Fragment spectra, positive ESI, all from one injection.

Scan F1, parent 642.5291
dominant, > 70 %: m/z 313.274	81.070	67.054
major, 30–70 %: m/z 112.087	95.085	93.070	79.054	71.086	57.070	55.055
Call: Tentative composition C37H72NO7+. Another ion of the same compound would help confirm this. (p = 0.76). RT 3.8 min.
Fragment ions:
55.055 C4H7+
57.070 C4H9+
67.054 C5H7+
71.086 C5H11+
79.054 C6H7+
81.070 C6H9+
93.070 C7H9+
95.085 C7H11+
313.274 C19H37O3+

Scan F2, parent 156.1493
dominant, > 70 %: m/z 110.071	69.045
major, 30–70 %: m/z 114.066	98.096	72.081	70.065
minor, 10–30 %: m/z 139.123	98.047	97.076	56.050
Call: Likely formula C8H17N3 ([M+H]+, ion C8H18N3+). (p = 0.81). RT 5.3 min.
Fragment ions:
56.050 C3H6N+
69.045 C3H5N2+
70.065 C4H8N+
72.081 C4H10N+
97.076 C5H9N2+
98.096 C6H12N+
139.123 C8H15N2+

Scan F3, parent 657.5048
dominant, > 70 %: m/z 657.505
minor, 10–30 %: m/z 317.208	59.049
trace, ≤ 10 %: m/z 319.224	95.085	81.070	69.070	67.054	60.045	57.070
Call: Tentative composition C39H70NaO6+. RT 4.1 min.
Fragment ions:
57.070 C4H9+
59.049 C3H7O+
67.054 C5H7+
69.070 C5H9+
81.070 C6H9+
95.085 C7H11+
317.208 C18H30NaO3+
319.224 C18H32NaO3+
657.505 C39H70NaO6+ (precursor)

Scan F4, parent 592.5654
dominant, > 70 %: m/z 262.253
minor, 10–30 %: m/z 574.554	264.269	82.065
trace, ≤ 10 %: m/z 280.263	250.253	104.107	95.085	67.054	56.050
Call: A weak lead: Cer 38:2;O2, C38H73NO3, [M+H]+. (p = 0.62). RT 4.5 min.
Fragment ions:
56.050 C3H6N+
67.054 C5H7+
82.065 C5H8N+
95.085 C7H11+
104.107 C5H14NO+
250.253 C17H32N+
262.253 C18H32N+
264.269 C18H34N+
280.263 C18H34NO+
574.554 C38H72NO2+

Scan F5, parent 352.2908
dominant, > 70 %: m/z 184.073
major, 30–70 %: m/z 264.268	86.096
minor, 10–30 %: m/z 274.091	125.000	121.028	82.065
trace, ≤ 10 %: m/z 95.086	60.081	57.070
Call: Low-mass fragments fit 86.096 C5H12N+, 82.065 C5H8N+, 60.081 C3H10N+. RT 5.3 min.

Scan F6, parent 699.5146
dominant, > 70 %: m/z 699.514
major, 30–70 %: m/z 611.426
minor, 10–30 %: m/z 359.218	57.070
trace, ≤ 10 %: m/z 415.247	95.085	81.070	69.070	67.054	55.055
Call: Formula candidates: C38H71N2O9+ (91% of fragment height). Top candidate: [M+H]+ of C38H70N2O9. Under C38H71N2O9+: fragment formulas: 611.426 C33H59N2O8+, 359.218 C17H31N2O6+, 95.085 C7H11+, 81.070 C6H9+, 69.070 C5H9+, 67.054 C5H7+, 57.070 C4H9+, 55.055 C4H7+. RT 4.0 min.

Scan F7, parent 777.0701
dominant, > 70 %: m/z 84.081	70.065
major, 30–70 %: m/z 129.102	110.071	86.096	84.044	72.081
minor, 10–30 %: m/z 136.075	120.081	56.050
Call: Low-mass fragments fit 136.075 C8H10NO+, 129.102 C6H13N2O+, 120.081 C8H10N+, 110.071 C5H8N3+, 86.096 C5H12N+, 84.081 C5H10N+, 84.044 C4H6NO+, 72.081 C4H10N+, 70.065 C4H8N+, 56.050 C3H6N+. Commonly read as 136.075 (tyrosine immonium), 120.081 (phenylalanine immonium), 110.071 (histidine immonium), though other structures fit. RT 6.1 min.

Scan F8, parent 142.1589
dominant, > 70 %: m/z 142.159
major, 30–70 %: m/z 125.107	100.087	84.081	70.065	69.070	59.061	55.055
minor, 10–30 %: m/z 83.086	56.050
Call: Composition C9H20N+; not identified further. RT 5.4 min.

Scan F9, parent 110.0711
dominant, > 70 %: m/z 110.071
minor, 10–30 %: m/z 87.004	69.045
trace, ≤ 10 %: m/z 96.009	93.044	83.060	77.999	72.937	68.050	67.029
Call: Composition C5H8N3+; not identified further. (p = 1.00). RT 4.1 min.
Fragment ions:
68.050 C4H6N+
69.045 C3H5N2+
83.060 C4H7N2+
93.044 C5H5N2+
110.071 C5H8N3+ (precursor)

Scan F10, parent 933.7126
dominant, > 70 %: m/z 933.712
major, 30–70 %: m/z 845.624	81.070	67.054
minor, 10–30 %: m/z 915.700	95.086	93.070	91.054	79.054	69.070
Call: Tentative composition C57H98NaO8+. RT 5.4 min.
Fragment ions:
67.054 C5H7+
69.070 C5H9+
79.054 C6H7+
81.070 C6H9+
91.054 C7H7+
93.070 C7H9+
95.086 C7H11+
845.624 C52H86NaO7+
933.712 C57H98NaO8+ (precursor)

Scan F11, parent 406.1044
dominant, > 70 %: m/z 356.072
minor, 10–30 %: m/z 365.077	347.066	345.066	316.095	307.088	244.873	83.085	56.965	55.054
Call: Low-mass fragments fit 83.085 C6H11+, 55.054 C4H7+. RT 6.0 min.

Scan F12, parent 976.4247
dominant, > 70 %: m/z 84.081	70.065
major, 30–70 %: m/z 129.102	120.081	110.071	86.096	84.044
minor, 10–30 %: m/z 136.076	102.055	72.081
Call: Low-mass fragments fit 136.076 C8H10NO+, 129.102 C6H13N2O+, 120.081 C8H10N+, 110.071 C5H8N3+, 102.055 C4H8NO2+, 86.096 C5H12N+, 84.081 C5H10N+, 84.044 C4H6NO+, 72.081 C4H10N+, 70.065 C4H8N+. Commonly read as 136.076 (tyrosine immonium), 120.081 (phenylalanine immonium), 110.071 (histidine immonium), though other structures fit. RT 6.0 min.

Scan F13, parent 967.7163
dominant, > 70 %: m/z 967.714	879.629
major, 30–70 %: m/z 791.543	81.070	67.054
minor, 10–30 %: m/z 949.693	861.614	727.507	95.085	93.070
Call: Low-mass fragments fit 95.085 C7H11+, 93.070 C7H9+, 81.070 C6H9+, 67.054 C5H7+. RT 4.7 min.

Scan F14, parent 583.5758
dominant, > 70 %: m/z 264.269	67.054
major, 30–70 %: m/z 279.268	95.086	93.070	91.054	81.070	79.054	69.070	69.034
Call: A weak lead: Cer 36:1;O2, C36H71NO3, [M+NH4]+. This scan alone may not settle the call. (p = 0.51). RT 4.1 min.
Fragment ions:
67.054 C5H7+
69.034 C4H5O+
69.070 C5H9+
79.054 C6H7+
81.070 C6H9+
91.054 C7H7+
93.070 C7H9+
95.086 C7H11+
264.269 C18H34N+
279.268 C19H35O+

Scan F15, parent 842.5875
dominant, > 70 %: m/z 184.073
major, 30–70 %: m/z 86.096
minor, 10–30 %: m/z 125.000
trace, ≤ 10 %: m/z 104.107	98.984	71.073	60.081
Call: A weak lead: PC 38:4;O2, C46H84NO10P, [M+H]+. (p = 0.69). RT 4.0 min.
Fragment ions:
60.081 C3H10N+
86.096 C5H12N+
125.000 C2H6O4P+
184.073 C5H15NO4P+

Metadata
Species: Mus musculus
Instrument: Q Exactive
Study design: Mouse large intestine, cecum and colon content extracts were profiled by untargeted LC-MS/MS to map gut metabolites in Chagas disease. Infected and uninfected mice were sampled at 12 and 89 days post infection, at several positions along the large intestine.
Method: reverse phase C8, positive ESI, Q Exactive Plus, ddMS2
Time: 89 days post infection
Treatment: uninfected control
Material: large intestine tissue
Health: healthy
Setting: 2.5 cm from anus
Dataset: Mice GIMap Large-Intestine Positive
